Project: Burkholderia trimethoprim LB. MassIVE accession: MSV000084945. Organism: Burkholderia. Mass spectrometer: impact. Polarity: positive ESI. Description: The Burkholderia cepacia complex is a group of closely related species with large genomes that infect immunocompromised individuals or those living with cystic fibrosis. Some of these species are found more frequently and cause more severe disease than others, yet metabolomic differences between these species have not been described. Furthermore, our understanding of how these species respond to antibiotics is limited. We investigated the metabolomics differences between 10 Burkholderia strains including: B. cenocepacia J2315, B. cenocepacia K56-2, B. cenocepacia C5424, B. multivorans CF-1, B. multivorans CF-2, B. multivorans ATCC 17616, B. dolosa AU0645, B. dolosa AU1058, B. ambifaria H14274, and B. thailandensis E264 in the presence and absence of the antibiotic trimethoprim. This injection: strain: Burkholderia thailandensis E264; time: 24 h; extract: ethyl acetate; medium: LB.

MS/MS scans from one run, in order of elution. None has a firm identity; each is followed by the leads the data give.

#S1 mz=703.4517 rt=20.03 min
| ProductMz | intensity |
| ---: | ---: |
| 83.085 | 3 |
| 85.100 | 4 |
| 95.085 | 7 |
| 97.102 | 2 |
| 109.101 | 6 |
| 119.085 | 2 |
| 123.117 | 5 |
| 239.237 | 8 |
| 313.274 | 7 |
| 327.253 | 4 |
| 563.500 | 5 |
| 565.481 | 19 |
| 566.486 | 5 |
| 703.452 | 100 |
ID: Ion formula probably C42H64NaO7+. This ion alone may not settle the call.
Assigned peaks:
83.085: C6H11+
85.100: C6H13+
95.085: C7H11+
97.102: C7H13+
109.101: C8H13+
119.085: C9H11+
123.117: C9H15+
239.237: C16H31O+
313.274: C19H37O3+
703.452: C42H64NaO7+ precursor

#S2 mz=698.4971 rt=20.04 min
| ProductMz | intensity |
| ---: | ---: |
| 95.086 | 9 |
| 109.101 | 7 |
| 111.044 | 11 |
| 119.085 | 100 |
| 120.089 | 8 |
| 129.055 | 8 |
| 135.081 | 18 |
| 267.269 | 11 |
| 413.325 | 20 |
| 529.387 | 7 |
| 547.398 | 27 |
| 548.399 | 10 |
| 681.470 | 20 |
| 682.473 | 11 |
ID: Ion formula probably C42H68NO7+.
Chance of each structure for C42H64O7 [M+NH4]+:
0.33 CCCCCCCCCCCCCCCCCC(=O)OCC(O)C1OC(c2ccc(C)c(C)c2)OC2COC(c3ccc(C)c(C)c3)OC21
0.67 something else
Assigned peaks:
95.086: C7H11+
109.101: C8H13+
111.044: C6H7O2+
119.085: C9H11+
129.055: C6H9O3+
135.081: C9H11O+
267.269: C18H35O+
413.325: C24H45O5+
529.387: C33H53O5+
547.398: C33H55O6+
681.470: C42H65O7+ (NH3 lost)
682.473: C41H64NO7+ (CH4 lost)

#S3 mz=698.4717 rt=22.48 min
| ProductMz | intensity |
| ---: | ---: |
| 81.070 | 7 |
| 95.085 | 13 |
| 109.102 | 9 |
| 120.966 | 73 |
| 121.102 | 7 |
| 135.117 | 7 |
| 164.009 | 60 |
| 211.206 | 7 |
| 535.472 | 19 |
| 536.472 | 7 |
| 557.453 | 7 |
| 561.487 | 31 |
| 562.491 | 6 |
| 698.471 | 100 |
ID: The ion is C36H70NNaO8P+. Likely class: Glycerophospholipids.
Assigned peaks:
81.070: C6H9+
95.085: C7H11+
109.102: C8H13+
121.102: C9H13+
135.117: C10H15+
164.009: C2H8NNaO4P+
211.206: C14H27O+
557.453: C34H62NaO4+
561.487: C34H66NaO4+
698.471: C36H70NNaO8P+ precursor
